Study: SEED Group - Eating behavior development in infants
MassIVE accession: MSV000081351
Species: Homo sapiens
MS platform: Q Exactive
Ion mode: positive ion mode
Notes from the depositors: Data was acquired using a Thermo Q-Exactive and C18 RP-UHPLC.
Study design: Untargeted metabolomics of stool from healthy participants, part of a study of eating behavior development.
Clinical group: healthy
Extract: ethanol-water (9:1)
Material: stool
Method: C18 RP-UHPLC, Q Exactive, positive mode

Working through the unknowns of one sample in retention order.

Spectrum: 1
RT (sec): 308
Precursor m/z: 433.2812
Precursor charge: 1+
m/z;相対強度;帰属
415.263;6;
405.122;6;
237.149;5;C14H21O3+
193.159;5;C13H21O+
177.127;13;C12H17O+
177.112;7;
175.148;20;C13H19+
159.117;6;C12H15+
147.117;9;C11H15+
137.046;100;C5H5N4O+
135.117;7;C10H15+
133.101;12;
133.086;25;
121.101;6;C9H13+
119.086;12;C9H11+
111.081;6;C7H11O+
109.101;22;C8H13+
107.085;9;C8H11+
105.070;9;C8H9+
95.086;15;C7H11+
93.070;10;C7H9+
91.054;5;C7H7+
89.060;53;
85.065;13;C5H9O+
85.029;10;C4H5O2+
81.070;17;C6H9+
69.070;7;C5H9+
67.055;13;C5H7+
Assignment: Tentative composition C23H37N4O4+. This scan alone may not settle the call. (p = 0.74)

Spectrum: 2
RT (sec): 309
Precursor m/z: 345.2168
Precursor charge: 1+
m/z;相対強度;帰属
345.217;94;C20H29N2O3+ precursor
327.202;7;
286.199;9;
285.196;100;C18H25N2O+
284.200;31;C19H26NO+
219.077;17;C11H11N2O3+
216.066;4;C12H10NO3+
207.076;7;C10H11N2O3+
206.069;13;C10H10N2O3+•
205.061;8;C10H9N2O3+
189.164;5;C14H21+
172.039;6;C10H6NO2+
165.164;7;C12H21+
162.055;4;C9H8NO2+
161.071;7;C9H9N2O+
147.055;28;C8H7N2O+
146.060;24;C9H8NO+
133.086;16;
121.101;4;
109.101;5;C8H13+
107.086;6;C8H11+
95.086;7;C7H11+
94.032;8;
89.060;27;
81.070;7;C6H9+
77.006;8;
69.070;4;C5H9+
67.055;4;C5H7+
Assignment: Ion C20H29N2O3+, likely [M+H]+ of C20H28N2O3; structure open. (p = 0.82)

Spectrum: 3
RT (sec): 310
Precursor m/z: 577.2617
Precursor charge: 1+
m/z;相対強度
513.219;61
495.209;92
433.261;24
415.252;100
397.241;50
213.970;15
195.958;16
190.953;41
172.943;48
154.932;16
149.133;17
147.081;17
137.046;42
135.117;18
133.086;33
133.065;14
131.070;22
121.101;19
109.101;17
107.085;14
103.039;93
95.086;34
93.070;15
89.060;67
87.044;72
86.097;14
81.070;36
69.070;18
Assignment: Small ions: 149.133 C11H17+, 137.046 C5H5N4O+, 135.117 C10H15+, 131.070 C6H11O3+, 121.101 C9H13+, 109.101 C8H13+, 107.085 C8H11+, 103.039 C4H7O3+, 95.086 C7H11+, 93.070 C7H9+, 89.060 C4H9O2+, 87.044 C4H7O2+, 86.097 C5H12N+, 81.070 C6H9+, 69.070 C5H9+. Possible markers: 89.060 (polyethylene glycol unit).

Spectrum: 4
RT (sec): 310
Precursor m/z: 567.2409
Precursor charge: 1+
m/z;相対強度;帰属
567.240;100;C26H40NaO12+ precursor
507.220;48;C24H36NaO10+
447.200;29;
387.176;27;
327.156;28;C18H24NaO4+
245.154;26;C16H21O2+
227.145;13;
195.113;18;
185.133;34;C14H17+
157.102;14;C12H13+
145.101;23;C11H13+
143.086;16;C11H11+
133.101;16;
133.086;46;
131.086;23;C10H11+
119.086;21;C9H11+
117.070;18;C9H9+
107.086;17;C8H11+
105.070;24;C8H9+
95.086;26;C7H11+
93.070;23;C7H9+
91.054;17;C7H7+
89.060;88;C4H9O2+
87.044;29;C4H7O2+
81.070;20;C6H9+
79.054;19;C6H7+
73.029;13;C3H5O2+
67.055;15;C5H7+
Assignment: Tentative composition C26H40NaO12+. (p = 0.59)

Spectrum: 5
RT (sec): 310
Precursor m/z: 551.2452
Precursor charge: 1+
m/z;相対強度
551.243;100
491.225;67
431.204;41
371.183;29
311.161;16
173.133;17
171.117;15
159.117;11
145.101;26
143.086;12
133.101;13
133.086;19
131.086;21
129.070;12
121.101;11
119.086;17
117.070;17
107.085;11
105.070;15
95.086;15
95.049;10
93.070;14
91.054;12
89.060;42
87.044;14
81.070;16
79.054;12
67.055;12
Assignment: Neutral losses: C2H4O2 to 491.225, C6H12O6 to 371.183. Small ions: 173.133 C13H17+, 171.117 C13H15+, 159.117 C12H15+, 145.101 C11H13+, 143.086 C11H11+, 131.086 C10H11+, 129.070 C10H9+, 121.101 C9H13+, 119.086 C9H11+, 117.070 C9H9+, 107.085 C8H11+, 105.070 C8H9+, 95.086 C7H11+, 95.049 C6H7O+, 93.070 C7H9+, 91.054 C7H7+, 89.060 C4H9O2+, 87.044 C4H7O2+, 81.070 C6H9+, 79.054 C6H7+, 67.055 C5H7+. Possible markers: 91.054 (benzyl or tropylium), 89.060 (polyethylene glycol unit). Formula candidates: C23H39N2O13+ 0.37; C21H44O14P+ 0.11; C26H40NaO11+ 0.09.

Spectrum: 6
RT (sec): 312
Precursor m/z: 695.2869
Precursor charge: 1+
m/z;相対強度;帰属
695.289;25;C32H48NaO15+ precursor
635.268;15;C30H44NaO13+
575.244;12;C28H40NaO11+
253.159;41;C18H21O+
195.117;12;C15H15+
177.112;13;C8H17O4+
169.101;36;C13H13+
155.086;16;C12H11+
145.101;12;C11H13+
143.086;16;C11H11+
141.070;19;C11H9+
133.086;51;
131.086;29;C10H11+
129.070;20;C10H9+
119.086;13;C9H11+
117.070;20;C9H9+
105.070;24;C8H9+
95.086;13;C7H11+
95.049;19;C6H7O+
93.070;21;C7H9+
91.054;26;C7H7+
89.060;100;C4H9O2+
87.044;40;C4H7O2+
81.070;22;C6H9+
79.054;19;C6H7+
73.029;14;C3H5O2+
71.049;13;C4H7O+
67.055;25;C5H7+
Assignment: Tentative composition C32H48NaO15+. This ion alone may not settle the call. (p = 0.60)

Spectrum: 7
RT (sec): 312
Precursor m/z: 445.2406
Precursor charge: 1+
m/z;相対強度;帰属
445.241;100;C20H38NaO9+ precursor
401.215;2;C18H34NaO8+
398.185;1;
387.235;2;C18H36NaO7+
371.178;2;
353.166;2;
319.136;5;C12H24NaO8+
287.044;1;
275.110;18;C10H20NaO7+
231.083;1;C8H16NaO6+
226.010;1;
225.006;10;
217.104;1;C8H18NaO5+
187.148;1;C14H19+
171.138;1;C10H19O2+
147.117;2;C11H15+
145.050;9;C6H9O4+
143.034;12;C6H7O4+
121.102;1;C9H13+
107.070;5;C4H11O3+
95.085;2;C7H11+
93.070;1;C7H9+
89.060;4;C4H9O2+
85.101;2;C6H13+
81.070;2;C6H9+
73.029;1;C3H5O2+
71.086;2;C5H11+
57.070;2;C4H9+
Assignment: Tentatively CCCCCCCC(=O)OCCOCCOCCOCCOCCOCC(=O)O or a related isomer (C20H38O9, [M+Na]+). This scan alone may not settle the call. (p = 0.50).
Structure candidates for C20H38O9 [M+Na]+, most likely first: CCCCCCCC(=O)OCCOCCOCCOCCOCCOCC(=O)O (0.39); CCCCC(CC)C(=O)OCCOCCOCCOCCOCCOCC(=O)O (0.13); something else (0.48)

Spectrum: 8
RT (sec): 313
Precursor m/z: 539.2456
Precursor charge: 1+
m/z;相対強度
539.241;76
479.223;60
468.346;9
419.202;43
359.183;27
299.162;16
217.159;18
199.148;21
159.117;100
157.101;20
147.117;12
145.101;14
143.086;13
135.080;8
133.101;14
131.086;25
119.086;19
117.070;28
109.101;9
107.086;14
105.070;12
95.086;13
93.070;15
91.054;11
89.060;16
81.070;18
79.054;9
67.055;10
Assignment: Neutral losses: C6H12O6 to 359.183. Small ions: 159.117 C12H15+, 157.101 C12H13+, 147.117 C11H15+, 145.101 C11H13+, 143.086 C11H11+, 135.080 C9H11O+, 131.086 C10H11+, 119.086 C9H11+, 117.070 C9H9+, 109.101 C8H13+, 107.086 C8H11+, 105.070 C8H9+, 95.086 C7H11+, 93.070 C7H9+, 91.054 C7H7+, 89.060 C4H9O2+, 81.070 C6H9+, 79.054 C6H7+, 67.055 C5H7+. Possible markers: 89.060 (polyethylene glycol unit). Formula candidates: C31H39O6S+ 0.14.

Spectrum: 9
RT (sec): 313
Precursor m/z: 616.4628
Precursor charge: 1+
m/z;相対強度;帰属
233.175;5;C12H25O4+
175.133;16;C9H19O3+
117.091;41;C6H13O2+
115.075;7;C6H11O2+
59.050;100;C3H7O+
57.034;10;C3H5O+
Assignment: [M+NH4]+ of C30H62O11, probably PPG (10), CC(O)COC(C)COC(C)COC(C)COC(C)COC(C)COC(C)COC(C)COC(C)COC(C)CO. Likely class: Organooxygen compounds. (p = 0.81).
Structure candidates for C30H62O11 [M+NH4]+, most likely first: PPG (10), CC(O)COC(C)COC(C)COC(C)COC(C)COC(C)COC(C)COC(C)COC(C)COC(C)CO (0.81); CC(O)COC(C)COC(C)COC(C)COC(C)COCC(C)OCC(C)OCC(C)OCC(C)OCC(C)O (0.06); something else (0.13)

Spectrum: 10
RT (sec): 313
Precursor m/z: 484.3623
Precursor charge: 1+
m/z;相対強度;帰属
431.316;12;C27H43O4+
414.309;5;
413.305;35;C27H41O3+
367.299;3;
172.141;5;
171.138;100;C10H19O2+
103.039;4;C4H7O3+
95.086;3;
89.060;4;
57.070;3;
Assignment: Ion C27H50NO6+, likely [M+NH4]+ of C27H46O6; structure open. (p = 0.96).
Structure candidates for C27H46O6 [M+NH4]+, most likely first: CC(CCC(O)C(C)C(=O)O)C1CCC2C3C(O)CC4CC(O)CCC4(C)C3CC(O)C12C (0.12); CC(CCCC(C)(O)C(=O)O)C1CCC2C3C(O)CC4CC(O)CCC4(C)C3CC(O)C12C (0.06); CC(CCC(O)C(C)C1C(O)CC2C3C(O)CC4CC(O)CCC4(C)C3CCC21C)C(=O)O (0.03); something else (0.79)

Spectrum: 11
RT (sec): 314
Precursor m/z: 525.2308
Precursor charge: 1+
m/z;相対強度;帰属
525.229;100;C24H38NaO11+ precursor
465.209;51;C22H34NaO9+
405.188;44;C20H30NaO7+
345.168;32;C18H26NaO5+
285.146;11;C16H22NaO3+
263.164;26;C16H23O3+
203.143;41;C14H19O+
185.133;17;C14H17+
165.091;13;C10H13O2+
161.132;16;C12H17+
161.096;7;C11H13O+
159.117;9;C12H15+
157.101;8;C12H13+
147.117;7;C11H15+
145.101;11;C11H13+
143.085;12;C11H11+
133.101;13;
131.086;8;C10H11+
119.086;13;C9H11+
117.070;8;C9H9+
107.086;12;C8H11+
105.070;14;C8H9+
95.086;12;C7H11+
93.070;9;C7H9+
91.054;9;C7H7+
89.060;15;C4H9O2+
81.070;12;C6H9+
67.055;7;C5H7+
Assignment: Ion C24H38NaO11+, likely [M+Na]+ of C24H38O11; structure open. (p = 0.75)

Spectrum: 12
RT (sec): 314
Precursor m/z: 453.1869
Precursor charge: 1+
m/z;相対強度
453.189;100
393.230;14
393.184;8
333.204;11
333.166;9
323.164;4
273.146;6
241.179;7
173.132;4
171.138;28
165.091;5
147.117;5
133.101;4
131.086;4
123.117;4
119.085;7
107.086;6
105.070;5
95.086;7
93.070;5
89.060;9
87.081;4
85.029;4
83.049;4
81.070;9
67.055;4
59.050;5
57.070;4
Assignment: Small ions: 173.132 C13H17+, 171.138 C10H19O2+, 147.117 C11H15+, 131.086 C10H11+, 123.117 C9H15+, 119.085 C9H11+, 107.086 C8H11+, 105.070 C8H9+, 95.086 C7H11+, 93.070 C7H9+, 89.060 C4H9O2+, 87.081 C5H11O+, 85.029 C4H5O2+, 83.049 C5H7O+, 81.070 C6H9+, 67.055 C5H7+, 59.050 C3H7O+, 57.070 C4H9+. Possible markers: 89.060 (polyethylene glycol unit).

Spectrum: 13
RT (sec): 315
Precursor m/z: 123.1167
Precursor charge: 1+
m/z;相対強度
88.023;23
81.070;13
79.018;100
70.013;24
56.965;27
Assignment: Tentative composition C9H15+. Much of the strong signal is not assigned to this ion.

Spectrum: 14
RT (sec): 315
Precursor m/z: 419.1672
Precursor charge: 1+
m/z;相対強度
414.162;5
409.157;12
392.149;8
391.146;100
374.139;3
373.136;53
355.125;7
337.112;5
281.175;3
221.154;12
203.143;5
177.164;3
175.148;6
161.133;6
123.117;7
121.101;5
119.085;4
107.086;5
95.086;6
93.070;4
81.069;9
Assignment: Small ions: 161.133 C12H17+, 123.117 C9H15+, 121.101 C9H13+, 107.086 C8H11+, 95.086 C7H11+, 81.069 C6H9+.

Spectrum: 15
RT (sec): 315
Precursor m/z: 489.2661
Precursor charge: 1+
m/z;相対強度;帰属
489.266;100;C22H42NaO10+ precursor
431.262;4;C20H40NaO8+
429.187;4;
319.136;9;C12H24NaO8+
291.252;4;C16H35O4+
231.084;6;C8H16NaO6+
226.009;6;
225.006;53;
206.995;5;
151.096;19;C6H15O4+
146.053;4;
145.050;49;C6H9O4+
144.037;7;
143.034;56;C6H7O4+
133.086;10;
121.101;4;C9H13+
107.070;5;C4H11O3+
103.039;4;C4H7O3+
99.044;5;C5H7O2+
95.085;4;C7H11+
89.060;37;C4H9O2+
87.044;4;C4H7O2+
85.101;13;C6H13+
81.070;4;C6H9+
71.086;15;C5H11+
69.070;4;C5H9+
59.050;4;C3H7O+
57.070;13;C4H9+
Assignment: Ion C22H42NaO10+, likely [M+Na]+ of C22H42O10; structure open. (p = 0.80).
Structure candidates for C22H42O10 [M+Na]+, most likely first: CCCCCCCC(=O)OCCOCCOCCOCCOCCOCCOCC(=O)O (0.11); CCCCC(CC)C(=O)OCCOCCOCCOCCOCCOCCOCC(=O)O (0.10); something else (0.79)

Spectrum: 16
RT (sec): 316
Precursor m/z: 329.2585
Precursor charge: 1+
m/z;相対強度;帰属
329.258;100;C21H33N2O+ precursor
271.190;4;
210.205;3;
209.201;39;C13H25N2+
162.112;11;
147.077;1;
130.050;5;
129.066;2;
124.076;2;C7H10NO+
122.068;1;
121.065;27;C8H9O+
109.101;1;
107.085;1;
95.085;2;C7H11+
93.070;4;C7H9+
85.101;1;
85.028;26;
81.070;2;C6H9+
71.086;1;
60.081;3;C3H10N+
57.070;1;
Assignment: Tentative composition C21H33N2O+. (p = 0.76)

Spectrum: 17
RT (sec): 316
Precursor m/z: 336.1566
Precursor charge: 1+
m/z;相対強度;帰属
336.157;14;C15H27ClNO5+ precursor
242.139;7;C12H20NO4+
162.068;3;
136.052;100;C5H11ClNO+
124.112;28;C8H14N+
123.117;11;C9H15+
81.070;4;
56.050;3;
Assignment: Tentative composition C15H27ClNO5+. (p = 0.50).
Structure candidates for C15H26ClNO5 [M+H]+, most likely first: CC1(C)CC(OC(=O)CCC(=O)O)CC(C)(C)N1OCCCl (in silico) (0.15); something else (0.85)

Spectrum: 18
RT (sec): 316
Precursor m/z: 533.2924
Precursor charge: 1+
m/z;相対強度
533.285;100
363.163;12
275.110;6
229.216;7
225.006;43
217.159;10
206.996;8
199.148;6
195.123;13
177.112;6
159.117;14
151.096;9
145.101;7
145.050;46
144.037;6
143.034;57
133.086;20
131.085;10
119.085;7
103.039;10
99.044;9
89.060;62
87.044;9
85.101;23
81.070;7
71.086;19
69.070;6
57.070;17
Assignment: Small ions: 159.117 C12H15+, 145.101 C11H13+, 131.085 C10H11+, 119.085 C9H11+, 103.039 C4H7O3+, 99.044 C5H7O2+, 89.060 C4H9O2+, 87.044 C4H7O2+, 85.101 C6H13+, 81.070 C6H9+, 71.086 C5H11+, 69.070 C5H9+, 57.070 C4H9+. Possible markers: 89.060 (polyethylene glycol unit). Formula candidates: C30H45O6S+ 0.39.

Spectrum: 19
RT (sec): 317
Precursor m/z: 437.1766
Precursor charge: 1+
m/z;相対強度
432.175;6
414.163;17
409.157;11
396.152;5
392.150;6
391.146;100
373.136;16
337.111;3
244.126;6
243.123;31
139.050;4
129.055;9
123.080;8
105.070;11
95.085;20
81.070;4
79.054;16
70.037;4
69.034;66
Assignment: Small ions: 129.055 C6H9O3+, 123.080 C8H11O+, 105.070 C8H9+, 95.085 C7H11+, 79.054 C6H7+, 69.034 C4H5O+.
